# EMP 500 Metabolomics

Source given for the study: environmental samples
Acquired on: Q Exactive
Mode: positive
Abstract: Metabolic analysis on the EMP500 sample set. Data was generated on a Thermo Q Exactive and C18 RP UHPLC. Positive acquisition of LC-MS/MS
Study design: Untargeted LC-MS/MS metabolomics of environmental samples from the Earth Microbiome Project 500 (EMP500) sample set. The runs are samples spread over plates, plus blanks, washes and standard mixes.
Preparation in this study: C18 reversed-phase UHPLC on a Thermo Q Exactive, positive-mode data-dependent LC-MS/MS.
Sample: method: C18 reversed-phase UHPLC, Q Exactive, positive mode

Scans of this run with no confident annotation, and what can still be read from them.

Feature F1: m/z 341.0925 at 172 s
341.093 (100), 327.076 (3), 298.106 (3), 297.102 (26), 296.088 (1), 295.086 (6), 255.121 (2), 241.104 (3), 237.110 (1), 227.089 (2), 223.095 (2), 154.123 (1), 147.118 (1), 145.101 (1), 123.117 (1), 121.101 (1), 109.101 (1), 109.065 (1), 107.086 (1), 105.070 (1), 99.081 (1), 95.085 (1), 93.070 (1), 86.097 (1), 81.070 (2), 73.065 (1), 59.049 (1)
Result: Neutral losses: CO2 to 297.102, CH2O2 to 295.086. Low-mass fragments fit 93.070 C7H9+, 81.070 C6H9+.

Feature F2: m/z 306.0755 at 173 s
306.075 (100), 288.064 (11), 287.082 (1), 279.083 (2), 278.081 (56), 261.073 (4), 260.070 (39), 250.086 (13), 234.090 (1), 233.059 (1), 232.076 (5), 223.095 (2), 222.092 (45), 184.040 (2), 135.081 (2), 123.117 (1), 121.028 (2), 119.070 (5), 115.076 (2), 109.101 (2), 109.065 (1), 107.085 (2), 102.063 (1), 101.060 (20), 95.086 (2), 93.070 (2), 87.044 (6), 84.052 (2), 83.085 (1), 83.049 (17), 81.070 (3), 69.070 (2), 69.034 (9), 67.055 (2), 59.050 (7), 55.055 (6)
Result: Ion C18H12NO4+, likely [M+H]+ of C18H11NO4; structure open.
Peaks:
- 69.034 C4H5O+
- 222.092 C15H12NO+
- 232.076 C16H10NO+
- 250.086 C16H12NO2+
- 260.070 C17H10NO2+
- 278.081 C17H12NO3+
- 288.064 C18H10NO3+
- 306.075 precursor

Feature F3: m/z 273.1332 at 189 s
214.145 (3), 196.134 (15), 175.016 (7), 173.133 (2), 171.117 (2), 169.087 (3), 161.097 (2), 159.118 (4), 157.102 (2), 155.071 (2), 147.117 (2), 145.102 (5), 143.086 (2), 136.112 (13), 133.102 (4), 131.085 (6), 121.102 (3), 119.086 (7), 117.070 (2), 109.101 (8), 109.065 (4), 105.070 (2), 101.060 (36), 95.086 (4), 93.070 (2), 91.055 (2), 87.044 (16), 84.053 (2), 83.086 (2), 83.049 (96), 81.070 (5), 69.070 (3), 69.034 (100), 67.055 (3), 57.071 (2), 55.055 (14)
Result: Ion C13H21O6+, likely [M+H]+ of C13H20O6; structure open.
Peaks:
- 55.055 C4H7+
- 69.034 C4H5O+
- 81.070 C6H9+
- 83.049 C5H7O+
- 87.044 C4H7O2+
- 101.060 C5H9O2+
- 109.101 C8H13+
- 119.086 C9H11+
- 131.085 C10H11+
- 145.102 C11H13+
Possible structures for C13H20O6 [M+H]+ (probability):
- CC1CCC(=O)OC(C)CC(=O)OC(C)CC(=O)O1 (in silico) (0.15)
- CC1CC(=O)OC(CCCC2OC(=O)CC(C)O2)O1 (0.11)
- CCC1CC(=O)OC(C)CC(=O)OC(C)CC(=O)O1 (0.05)
- C=C(C)C(=O)OCC(CO)(CO)COC(=O)C(=C)C (0.04)
- none of these (0.65)

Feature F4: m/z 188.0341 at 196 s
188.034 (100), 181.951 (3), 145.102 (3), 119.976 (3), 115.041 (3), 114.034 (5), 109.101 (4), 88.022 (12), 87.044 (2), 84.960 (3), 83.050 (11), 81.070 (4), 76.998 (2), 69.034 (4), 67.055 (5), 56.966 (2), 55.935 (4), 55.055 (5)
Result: Neutral losses: C2H2O3 to 114.034. Low-mass fragments fit 69.034 C4H5O+.

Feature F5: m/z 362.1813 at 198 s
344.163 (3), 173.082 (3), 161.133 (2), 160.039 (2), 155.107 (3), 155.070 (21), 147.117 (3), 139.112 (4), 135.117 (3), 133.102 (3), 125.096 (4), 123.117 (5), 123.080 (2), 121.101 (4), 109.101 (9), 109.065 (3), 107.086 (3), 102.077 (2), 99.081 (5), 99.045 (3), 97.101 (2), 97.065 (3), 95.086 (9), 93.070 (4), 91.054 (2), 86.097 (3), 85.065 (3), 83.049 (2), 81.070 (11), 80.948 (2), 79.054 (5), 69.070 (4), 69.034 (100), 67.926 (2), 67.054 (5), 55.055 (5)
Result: Ion C16H28NO8+, likely [M+NH4]+ of C16H24O8; structure open. This scan alone may not settle the call.
Peaks:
- 55.055 C4H7+
- 67.054 C5H7+
- 69.034 C4H5O+
- 79.054 C6H7+
- 81.070 C6H9+
- 93.070 C7H9+
- 95.086 C7H11+
- 99.081 C6H11O+
- 109.101 C8H13+
- 123.117 C9H15+
- 155.070 C8H11O3+
Possible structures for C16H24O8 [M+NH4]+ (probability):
- CC1CC(=O)OC(C)CC(=O)OC(C)CC(=O)OC(C)CC(=O)O1 (0.39)
- none of these (0.61)

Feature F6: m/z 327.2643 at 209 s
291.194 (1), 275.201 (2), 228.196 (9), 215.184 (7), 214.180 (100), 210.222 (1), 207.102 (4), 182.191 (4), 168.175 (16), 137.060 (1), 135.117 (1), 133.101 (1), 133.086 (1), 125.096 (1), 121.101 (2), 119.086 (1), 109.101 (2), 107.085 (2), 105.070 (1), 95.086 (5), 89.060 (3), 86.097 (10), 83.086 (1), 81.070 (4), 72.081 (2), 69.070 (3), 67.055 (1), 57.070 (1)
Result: Tentative composition C18H35N2O3+. Class: Carboxylic acids and derivatives.
Peaks:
- 86.097 C5H12N+
- 95.086 C7H11+
- 168.175 C11H22N+
- 214.180 C12H24NO2+
- 228.196 C13H26NO2+

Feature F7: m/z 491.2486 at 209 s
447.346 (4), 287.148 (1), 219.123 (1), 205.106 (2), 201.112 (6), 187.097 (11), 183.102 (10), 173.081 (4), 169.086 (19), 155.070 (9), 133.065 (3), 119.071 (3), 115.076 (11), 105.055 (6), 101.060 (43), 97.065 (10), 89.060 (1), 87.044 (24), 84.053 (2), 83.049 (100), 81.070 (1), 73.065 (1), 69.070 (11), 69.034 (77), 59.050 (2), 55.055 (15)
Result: Ion C23H39O11+, likely [M+H]+ of C23H38O11; structure open. Class: Carboxylic acids and derivatives.
Peaks:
- 55.055 C4H7+
- 69.034 C4H5O+
- 69.070 C5H9+
- 83.049 C5H7O+
- 87.044 C4H7O2+
- 97.065 C6H9O+
- 101.060 C5H9O2+
- 105.055 C4H9O3+
- 115.076 C6H11O2+
- 155.070 C8H11O3+
- 169.086 C9H13O3+
- 183.102 C10H15O3+
- 187.097 C9H15O4+
- 201.112 C10H17O4+

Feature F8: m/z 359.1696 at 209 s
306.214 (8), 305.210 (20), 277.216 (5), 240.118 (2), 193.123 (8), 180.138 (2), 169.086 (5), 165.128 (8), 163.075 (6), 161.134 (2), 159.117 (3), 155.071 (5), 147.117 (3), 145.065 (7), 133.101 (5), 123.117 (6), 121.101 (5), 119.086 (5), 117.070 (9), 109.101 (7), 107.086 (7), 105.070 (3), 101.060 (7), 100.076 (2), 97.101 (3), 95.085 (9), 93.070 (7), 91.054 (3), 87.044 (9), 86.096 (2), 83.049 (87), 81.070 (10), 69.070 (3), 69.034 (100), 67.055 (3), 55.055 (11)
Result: Tentative composition C17H27O8+.
Peaks:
- 55.055 C4H7+
- 69.034 C4H5O+
- 81.070 C6H9+
- 83.049 C5H7O+
- 87.044 C4H7O2+
- 93.070 C7H9+
- 95.085 C7H11+
- 101.060 C5H9O2+
- 107.086 C8H11+
- 109.101 C8H13+
- 117.070 C9H9+
- 119.086 C9H11+
- 121.101 C9H13+
- 123.117 C9H15+
- 133.101 C10H13+
- 145.065 C10H9O+
- 155.071 C8H11O3+
- 163.075 C10H11O2+
- 165.128 C11H17O+
- 169.086 C9H13O3+
- 193.123 C12H17O2+

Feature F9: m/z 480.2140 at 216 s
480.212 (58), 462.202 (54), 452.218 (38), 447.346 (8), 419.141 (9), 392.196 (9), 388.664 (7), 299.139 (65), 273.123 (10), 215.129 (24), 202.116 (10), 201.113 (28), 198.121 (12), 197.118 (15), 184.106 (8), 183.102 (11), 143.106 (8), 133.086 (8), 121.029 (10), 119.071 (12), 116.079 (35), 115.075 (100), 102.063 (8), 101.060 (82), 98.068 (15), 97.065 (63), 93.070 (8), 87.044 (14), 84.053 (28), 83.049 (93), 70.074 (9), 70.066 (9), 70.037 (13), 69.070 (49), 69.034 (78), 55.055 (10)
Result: Ion C26H30N3O6+, likely [M+H]+ of C26H29N3O6; structure open. This scan alone may not settle the call.
Peaks:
- 55.055 C4H7+
- 69.034 C4H5O+
- 69.070 C5H9+
- 70.066 C4H8N+
- 83.049 C5H7O+
- 87.044 C4H7O2+
- 93.070 C7H9+
- 97.065 C6H9O+
- 101.060 C5H9O2+
- 115.075 C6H11O2+
- 119.071 C5H11O3+
- 121.029 C7H5O2+
- 143.106 C8H15O2+
- 183.102 C10H15O3+
- 197.118 C11H17O3+
- 201.113 C10H17O4+
- 215.129 C11H19O4+
- 273.123 C15H17N2O3+
- 299.139 C17H19N2O3+
- 392.196 C23H26N3O3+
- 452.218 C25H30N3O5+
- 462.202 C26H28N3O5+
- 480.212 precursor
Possible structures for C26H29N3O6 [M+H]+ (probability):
- C=CC1=C(C)C(=Cc2[nH]c(Cc3[nH]c(C=O)c(C)c3CCC(=O)O)c(CCC(=O)O)c2C)NC1=O (0.08)
- C=CC1=C(C)C(=O)NC1=Cc1[nH]c(Cc2[nH]c(C=O)c(C)c2CCC(=O)O)c(CCC(=O)O)c1C (0.05)
- none of these (0.87)

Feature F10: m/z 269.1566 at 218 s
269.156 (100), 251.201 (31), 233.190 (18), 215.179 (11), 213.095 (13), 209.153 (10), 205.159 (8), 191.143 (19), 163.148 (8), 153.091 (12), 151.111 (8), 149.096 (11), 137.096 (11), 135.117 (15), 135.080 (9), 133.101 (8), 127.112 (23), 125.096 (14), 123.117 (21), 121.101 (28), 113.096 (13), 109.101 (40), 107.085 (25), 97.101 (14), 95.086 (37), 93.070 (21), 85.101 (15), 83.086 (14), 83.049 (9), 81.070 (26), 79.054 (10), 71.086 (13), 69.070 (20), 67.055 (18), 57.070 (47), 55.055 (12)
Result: Tentative composition C15H25O2S+.
Peaks:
- 55.055 C4H7+
- 57.070 C4H9+
- 67.055 C5H7+
- 69.070 C5H9+
- 71.086 C5H11+
- 79.054 C6H7+
- 81.070 C6H9+
- 83.049 C5H7O+
- 83.086 C6H11+
- 85.101 C6H13+
- 93.070 C7H9+
- 95.086 C7H11+
- 97.101 C7H13+
- 107.085 C8H11+
- 109.101 C8H13+
- 113.096 C7H13O+
- 121.101 C9H13+
- 123.117 C9H15+
- 125.096 C8H13O+
- 127.112 C8H15O+
- 133.101 C10H13+
- 135.080 C9H11O+
- 135.117 C10H15+
- 137.096 C9H13O+
- 149.096 C10H13O+
- 151.111 C10H15O+
- 153.091 C9H13O2+
- 163.148 C12H19+
- 191.143 C13H19O+
- 205.159 C14H21O+
- 209.153 C13H21O2+
- 213.095 C11H17O2S+
- 269.156 precursor
Possible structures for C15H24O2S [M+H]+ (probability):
- CC(C)=CCCC(C)=CCC1C(C)=CCS1(=O)=O (0.21)
- CC(C)=CCCC(C)=CCC1C(C)C=CS1(=O)=O (0.08)
- CC(C)=CCCC(C)=CCCC1=CCS(=O)(=O)C1 (0.05)
- none of these (0.66)

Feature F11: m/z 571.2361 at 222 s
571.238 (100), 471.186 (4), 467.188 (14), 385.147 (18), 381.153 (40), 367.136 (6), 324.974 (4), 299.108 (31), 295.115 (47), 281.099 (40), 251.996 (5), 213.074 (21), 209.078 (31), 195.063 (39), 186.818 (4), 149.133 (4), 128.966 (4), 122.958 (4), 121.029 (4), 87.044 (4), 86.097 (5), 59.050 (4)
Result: Low-mass fragments fit 149.133 C11H17+, 87.044 C4H7O2+, 86.097 C5H12N+, 59.050 C3H7O+.

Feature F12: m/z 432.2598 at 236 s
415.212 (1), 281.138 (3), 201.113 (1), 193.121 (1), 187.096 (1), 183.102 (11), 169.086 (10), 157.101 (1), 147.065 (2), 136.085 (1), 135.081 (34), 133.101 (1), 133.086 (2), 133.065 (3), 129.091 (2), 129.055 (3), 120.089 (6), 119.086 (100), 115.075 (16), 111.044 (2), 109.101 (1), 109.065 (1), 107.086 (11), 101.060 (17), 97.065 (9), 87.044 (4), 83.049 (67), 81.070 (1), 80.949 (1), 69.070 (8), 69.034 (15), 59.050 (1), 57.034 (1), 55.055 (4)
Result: Tentative composition C21H38NO8+. The call may need more than this one scan.
Peaks:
- 55.055 C4H7+
- 69.034 C4H5O+
- 69.070 C5H9+
- 83.049 C5H7O+
- 87.044 C4H7O2+
- 97.065 C6H9O+
- 101.060 C5H9O2+
- 107.086 C8H11+
- 115.075 C6H11O2+
- 119.086 C9H11+
- 135.081 C9H11O+
- 169.086 C9H13O3+
- 183.102 C10H15O3+

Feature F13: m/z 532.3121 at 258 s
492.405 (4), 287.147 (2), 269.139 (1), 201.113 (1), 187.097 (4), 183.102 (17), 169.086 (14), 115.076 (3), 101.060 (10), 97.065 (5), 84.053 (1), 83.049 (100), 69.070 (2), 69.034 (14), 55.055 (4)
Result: Ion C26H46NO10+, likely [M+NH4]+ of C26H42O10; structure open.
Peaks:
- 55.055 C4H7+
- 69.034 C4H5O+
- 83.049 C5H7O+
- 97.065 C6H9O+
- 101.060 C5H9O2+
- 169.086 C9H13O3+
- 183.102 C10H15O3+

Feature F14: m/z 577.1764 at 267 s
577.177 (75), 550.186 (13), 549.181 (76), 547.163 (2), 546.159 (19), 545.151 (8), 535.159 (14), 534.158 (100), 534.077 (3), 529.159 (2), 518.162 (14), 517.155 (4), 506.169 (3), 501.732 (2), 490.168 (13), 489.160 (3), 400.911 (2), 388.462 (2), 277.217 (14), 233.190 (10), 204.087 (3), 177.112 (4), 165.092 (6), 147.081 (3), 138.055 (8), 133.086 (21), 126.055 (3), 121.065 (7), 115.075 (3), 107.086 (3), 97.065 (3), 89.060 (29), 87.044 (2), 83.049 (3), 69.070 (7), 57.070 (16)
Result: Neutral losses: CO to 549.181. Tentative formulas, best first: C24H33O16+ (85% of fragment height). Top candidate: [M+H]+ of C24H32O16. If C24H33O16+: main product ions: 549.181 C23H33O15+, 545.151 C23H29O15+, 277.217 C18H29O2+, 233.190 C16H25O+, 165.092 C10H13O2+, 133.086 C6H13O3+, 121.065 C8H9O+, 89.060 C4H9O2+, 69.070 C5H9+, 57.070 C4H9+.

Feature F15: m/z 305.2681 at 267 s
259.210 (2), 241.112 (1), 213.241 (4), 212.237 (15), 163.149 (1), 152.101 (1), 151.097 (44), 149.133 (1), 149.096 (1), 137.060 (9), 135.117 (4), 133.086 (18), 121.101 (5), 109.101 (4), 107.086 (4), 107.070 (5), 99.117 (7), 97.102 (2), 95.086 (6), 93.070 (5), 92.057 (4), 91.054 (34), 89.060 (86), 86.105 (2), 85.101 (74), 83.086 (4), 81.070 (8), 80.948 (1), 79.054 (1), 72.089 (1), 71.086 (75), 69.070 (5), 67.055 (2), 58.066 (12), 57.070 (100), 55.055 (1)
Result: [M+H]+ of C17H36O4; a weak lead is 2-[2-(2-undecoxyethoxy)ethoxy]ethanol, CCCCCCCCCCCOCCOCCOCCO or something close to it.
Peaks:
- 57.070 C4H9+
- 69.070 C5H9+
- 71.086 C5H11+
- 81.070 C6H9+
- 85.101 C6H13+
- 91.054 C7H7+
- 93.070 C7H9+
- 95.086 C7H11+
- 99.117 C7H15+
- 107.070 C4H11O3+
- 109.101 C8H13+
- 121.101 C9H13+
- 135.117 C10H15+
- 151.097 C6H15O4+
Possible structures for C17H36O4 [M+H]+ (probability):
- 2-[2-(2-undecoxyethoxy)ethoxy]ethanol, CCCCCCCCCCCOCCOCCOCCO (0.68)
- 2-[2-[2-(2-methyldecoxy)ethoxy]ethoxy]ethanol, CCCCCCCCC(C)COCCOCCOCCO (0.04)
- none of these (0.28)

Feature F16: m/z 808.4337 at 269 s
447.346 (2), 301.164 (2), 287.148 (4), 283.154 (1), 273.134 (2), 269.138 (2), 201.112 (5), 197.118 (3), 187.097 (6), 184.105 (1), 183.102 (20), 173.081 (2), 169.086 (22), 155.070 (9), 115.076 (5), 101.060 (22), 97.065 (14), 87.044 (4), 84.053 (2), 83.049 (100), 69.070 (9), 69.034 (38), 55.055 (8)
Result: Ion C38H66NO17+, likely [M+NH4]+ of C38H62O17; structure open.
Peaks:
- 55.055 C4H7+
- 69.034 C4H5O+
- 69.070 C5H9+
- 83.049 C5H7O+
- 87.044 C4H7O2+
- 97.065 C6H9O+
- 101.060 C5H9O2+
- 115.076 C6H11O2+
- 155.070 C8H11O3+
- 169.086 C9H13O3+
- 183.102 C10H15O3+
- 187.097 C9H15O4+
- 201.112 C10H17O4+
